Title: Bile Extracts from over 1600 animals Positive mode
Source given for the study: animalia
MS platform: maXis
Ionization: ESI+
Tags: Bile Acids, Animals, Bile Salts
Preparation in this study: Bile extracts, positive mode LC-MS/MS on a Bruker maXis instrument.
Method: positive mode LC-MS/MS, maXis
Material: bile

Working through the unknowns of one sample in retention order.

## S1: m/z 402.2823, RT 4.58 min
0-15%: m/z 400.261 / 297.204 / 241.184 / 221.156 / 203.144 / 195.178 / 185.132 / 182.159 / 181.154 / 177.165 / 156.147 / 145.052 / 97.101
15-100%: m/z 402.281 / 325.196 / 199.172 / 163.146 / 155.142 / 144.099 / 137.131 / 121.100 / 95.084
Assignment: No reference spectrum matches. No confident formula. By mass alone: 97.101 C7H13+.

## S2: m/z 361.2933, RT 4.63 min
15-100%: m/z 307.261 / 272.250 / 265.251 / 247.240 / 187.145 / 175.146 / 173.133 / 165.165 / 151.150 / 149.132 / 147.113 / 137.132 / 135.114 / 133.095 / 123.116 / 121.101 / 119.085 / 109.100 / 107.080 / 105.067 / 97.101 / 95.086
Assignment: Best ion formula, uncertain: C23H38NO2+. The selected precursor is its M+1 isotope peak.

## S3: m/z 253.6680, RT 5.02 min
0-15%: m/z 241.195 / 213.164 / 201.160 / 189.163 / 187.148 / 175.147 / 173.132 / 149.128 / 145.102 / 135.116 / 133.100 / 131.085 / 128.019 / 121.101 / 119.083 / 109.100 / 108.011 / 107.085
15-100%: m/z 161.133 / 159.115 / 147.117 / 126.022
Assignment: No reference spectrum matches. No confident formula.

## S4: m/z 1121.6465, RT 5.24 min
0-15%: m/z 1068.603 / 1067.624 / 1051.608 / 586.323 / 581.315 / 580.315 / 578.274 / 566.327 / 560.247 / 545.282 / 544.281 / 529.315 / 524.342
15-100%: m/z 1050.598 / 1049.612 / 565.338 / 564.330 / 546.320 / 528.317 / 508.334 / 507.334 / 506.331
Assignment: Best ion formula, uncertain: C58H102KN2O12S2+. This ion alone may not settle the call.
Fragment ions: m/z 1051.608 C54H96KN2O11S2+ (loss of C4H6O); m/z 1068.603 C58H95KNO10S2+ (loss of 2 H2O + NH3)

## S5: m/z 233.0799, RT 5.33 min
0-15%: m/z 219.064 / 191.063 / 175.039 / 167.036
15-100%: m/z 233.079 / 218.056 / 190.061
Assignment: Likely formula C13H12O4 ([M+H]+, ion C13H13O4+).
Fragment ions: m/z 175.039 C10H7O3+ (loss of C3H6O); m/z 219.064 C12H11O4+ (loss of CH2); m/z 233.079 C13H13O4+ precursor

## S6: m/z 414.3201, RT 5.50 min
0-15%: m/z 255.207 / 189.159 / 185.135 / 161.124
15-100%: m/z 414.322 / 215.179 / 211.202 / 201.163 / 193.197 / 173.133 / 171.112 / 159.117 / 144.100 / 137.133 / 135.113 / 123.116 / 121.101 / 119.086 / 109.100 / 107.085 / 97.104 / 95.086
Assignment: Best ion formula, uncertain: C23H44NO5+. This ion alone may not settle the call.
Fragment ions: m/z 95.086 C7H11+; m/z 107.085 C8H11+; m/z 109.100 C8H13+; m/z 119.086 C9H11+; m/z 121.101 C9H13+; m/z 123.116 C9H15+; m/z 137.133 C10H17+; m/z 144.100 C7H14NO2+; m/z 159.117 C12H15+; m/z 173.133 C13H17+; m/z 201.163 C15H21+; m/z 215.179 C16H23+; m/z 414.322 C23H44NO5+ precursor

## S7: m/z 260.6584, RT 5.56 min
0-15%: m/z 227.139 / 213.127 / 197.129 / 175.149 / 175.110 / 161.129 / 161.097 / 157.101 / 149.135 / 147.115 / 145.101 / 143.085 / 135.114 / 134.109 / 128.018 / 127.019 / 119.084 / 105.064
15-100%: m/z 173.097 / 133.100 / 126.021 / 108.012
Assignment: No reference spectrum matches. No confident formula.

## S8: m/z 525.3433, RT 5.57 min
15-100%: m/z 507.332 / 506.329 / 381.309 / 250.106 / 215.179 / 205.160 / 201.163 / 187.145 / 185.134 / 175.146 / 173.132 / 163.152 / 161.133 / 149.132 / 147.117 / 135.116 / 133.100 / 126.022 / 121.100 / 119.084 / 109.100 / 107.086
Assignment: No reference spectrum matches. Tentative formulas, best first: C30H45N4O4+ (score 0.14, explains 92%). By mass alone: 161.133 C12H17+, 147.117 C11H15+, 107.086 C8H11+.

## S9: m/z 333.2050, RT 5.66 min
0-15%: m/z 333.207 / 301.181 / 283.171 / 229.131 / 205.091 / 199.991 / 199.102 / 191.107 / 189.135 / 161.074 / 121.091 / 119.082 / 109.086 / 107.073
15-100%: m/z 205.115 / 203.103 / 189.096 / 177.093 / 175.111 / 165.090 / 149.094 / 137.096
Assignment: Best ion formula, uncertain: C20H29O4+.
Fragment ions: m/z 137.096 C9H13O+; m/z 165.090 C10H13O2+; m/z 175.111 C12H15O+; m/z 191.107 C12H15O2+; m/z 283.171 C19H23O2+ (loss of CH6O2); m/z 301.181 C19H25O3+ (loss of CH4O); m/z 333.207 C20H29O4+ precursor

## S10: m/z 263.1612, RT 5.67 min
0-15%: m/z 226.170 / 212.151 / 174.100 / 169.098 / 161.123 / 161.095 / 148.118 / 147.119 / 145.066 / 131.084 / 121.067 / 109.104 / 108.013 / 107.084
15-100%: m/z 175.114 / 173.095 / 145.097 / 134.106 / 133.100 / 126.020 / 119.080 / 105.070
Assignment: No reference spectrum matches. No confident formula. By mass alone: 119.080 C4H11N2O2+.

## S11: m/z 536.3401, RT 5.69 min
15-100%: m/z 519.334 / 518.332 / 393.317 / 250.108 / 245.193 / 241.194 / 231.173 / 227.180 / 213.162 / 201.161 / 199.149 / 197.129 / 187.149 / 185.134 / 175.151 / 173.131 / 161.132 / 159.115 / 147.114 / 145.097 / 126.021 / 119.085
Assignment: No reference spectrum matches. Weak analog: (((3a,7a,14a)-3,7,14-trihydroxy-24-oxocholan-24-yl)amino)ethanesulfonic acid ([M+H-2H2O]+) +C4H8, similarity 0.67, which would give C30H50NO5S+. No confident formula. Losses from the precursor: H2O to 518.332.

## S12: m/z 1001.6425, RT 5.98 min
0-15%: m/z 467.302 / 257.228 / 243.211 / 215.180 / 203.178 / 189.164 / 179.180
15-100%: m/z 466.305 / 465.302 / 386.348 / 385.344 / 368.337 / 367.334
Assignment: Best ion formula, uncertain: C54H97O12S2+.
Fragment ions: m/z 179.180 C13H23+; m/z 189.164 C14H21+; m/z 203.178 C15H23+; m/z 215.180 C16H23+; m/z 367.334 C27H43+; m/z 385.344 C27H45O+

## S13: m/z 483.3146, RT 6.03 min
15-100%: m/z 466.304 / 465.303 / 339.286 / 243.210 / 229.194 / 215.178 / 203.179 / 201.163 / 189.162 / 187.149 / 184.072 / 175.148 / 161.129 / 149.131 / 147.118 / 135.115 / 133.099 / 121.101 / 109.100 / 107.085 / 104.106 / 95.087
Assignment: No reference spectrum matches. No confident formula. Losses from the precursor: H2O to 465.303. By mass alone: 121.101 C9H13+, 104.106 C5H14NO+. Commonly read as 104.106 (choline), though other structures fit.

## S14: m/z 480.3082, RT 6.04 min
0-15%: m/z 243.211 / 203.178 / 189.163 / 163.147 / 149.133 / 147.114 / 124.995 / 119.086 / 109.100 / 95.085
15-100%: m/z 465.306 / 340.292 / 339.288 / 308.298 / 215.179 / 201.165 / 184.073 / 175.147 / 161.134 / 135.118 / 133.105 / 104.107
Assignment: Best ion formula, uncertain: C23H47NO7P+.
Fragment ions: m/z 95.085 C7H11+; m/z 104.107 C5H14NO+; m/z 109.100 C8H13+; m/z 119.086 C9H11+; m/z 135.118 C10H15+; m/z 149.133 C11H17+; m/z 163.147 C12H19+; m/z 175.147 C13H19+; m/z 184.073 C5H15NO4P+; m/z 189.163 C14H21+; m/z 201.165 C15H21+; m/z 203.178 C15H23+; m/z 215.179 C16H23+; m/z 243.211 C18H27+; m/z 339.288 C21H39O3+

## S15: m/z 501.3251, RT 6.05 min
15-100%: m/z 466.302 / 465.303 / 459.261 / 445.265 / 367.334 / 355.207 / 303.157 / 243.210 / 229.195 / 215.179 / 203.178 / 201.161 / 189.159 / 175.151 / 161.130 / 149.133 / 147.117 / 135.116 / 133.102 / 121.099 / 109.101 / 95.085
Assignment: Best ion formula, uncertain: C27H49O6S+. This ion alone may not settle the call.
Fragment ions: m/z 95.085 C7H11+; m/z 109.101 C8H13+; m/z 133.102 C10H13+; m/z 135.116 C10H15+; m/z 147.117 C11H15+; m/z 149.133 C11H17+; m/z 175.151 C10H23S+; m/z 203.178 C15H23+; m/z 215.179 C16H23+; m/z 229.195 C17H25+; m/z 243.210 C18H27+; m/z 445.265 C23H41O6S+ (loss of C4H8); m/z 465.303 C27H45O4S+ (loss of 2 H2O)

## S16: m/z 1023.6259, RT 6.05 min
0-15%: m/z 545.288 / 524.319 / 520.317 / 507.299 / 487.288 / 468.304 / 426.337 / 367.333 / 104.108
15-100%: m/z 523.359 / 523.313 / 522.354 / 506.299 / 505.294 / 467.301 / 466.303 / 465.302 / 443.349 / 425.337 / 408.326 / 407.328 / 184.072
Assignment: Likely formula C27H48O6S ([2M+Na]+, ion C54H96NaO12S2+). This ion alone may not settle the call.

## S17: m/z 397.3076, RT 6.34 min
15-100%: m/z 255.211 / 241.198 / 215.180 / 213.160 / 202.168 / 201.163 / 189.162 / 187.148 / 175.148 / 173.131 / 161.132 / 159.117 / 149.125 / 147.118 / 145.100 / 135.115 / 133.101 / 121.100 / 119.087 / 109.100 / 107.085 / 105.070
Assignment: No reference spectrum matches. Tentative formulas, best first: C25H42NaO2+ (score 0.11, explains 96%); C22H41N2O4+ (score 0.09, explains 91%). By mass alone: 159.117 C12H15+, 105.070 C8H9+.

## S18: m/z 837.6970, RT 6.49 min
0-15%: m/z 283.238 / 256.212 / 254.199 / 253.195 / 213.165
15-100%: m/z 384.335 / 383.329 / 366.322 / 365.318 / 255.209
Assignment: Best ion formula, uncertain: C54H93O6+. This ion alone may not settle the call.
Fragment ions: m/z 213.165 C16H21+; m/z 253.195 C19H25+; m/z 255.209 C19H27+; m/z 365.318 C27H41+; m/z 383.329 C27H43O+

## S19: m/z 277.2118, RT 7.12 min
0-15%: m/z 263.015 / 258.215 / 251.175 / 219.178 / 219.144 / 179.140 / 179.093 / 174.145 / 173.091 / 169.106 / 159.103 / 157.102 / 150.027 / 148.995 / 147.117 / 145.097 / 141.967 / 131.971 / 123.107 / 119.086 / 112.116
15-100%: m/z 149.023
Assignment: The ion is C16H30NaO2+. This ion alone may not settle the call. Much of the strong signal is not assigned to this ion.

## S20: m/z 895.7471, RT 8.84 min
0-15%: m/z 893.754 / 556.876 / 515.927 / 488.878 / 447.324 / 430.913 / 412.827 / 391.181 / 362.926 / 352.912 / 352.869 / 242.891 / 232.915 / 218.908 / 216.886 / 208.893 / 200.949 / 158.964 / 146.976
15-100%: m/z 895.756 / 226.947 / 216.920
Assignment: Best ion formula, uncertain: C58H101O6+. The selected precursor is its M+2 isotope peak.

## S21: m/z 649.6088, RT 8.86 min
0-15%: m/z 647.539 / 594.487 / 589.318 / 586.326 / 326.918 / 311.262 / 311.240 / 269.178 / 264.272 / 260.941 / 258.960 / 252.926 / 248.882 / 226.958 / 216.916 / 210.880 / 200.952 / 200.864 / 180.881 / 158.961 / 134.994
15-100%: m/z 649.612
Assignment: Best ion formula, uncertain: C42H81O4+. This ion alone may not settle the call.

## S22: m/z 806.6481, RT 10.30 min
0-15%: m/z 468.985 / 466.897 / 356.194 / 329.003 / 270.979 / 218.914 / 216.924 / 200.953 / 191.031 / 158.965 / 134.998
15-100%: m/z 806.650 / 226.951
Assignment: The ion is C48H88NO8+. This scan alone may not settle the call.
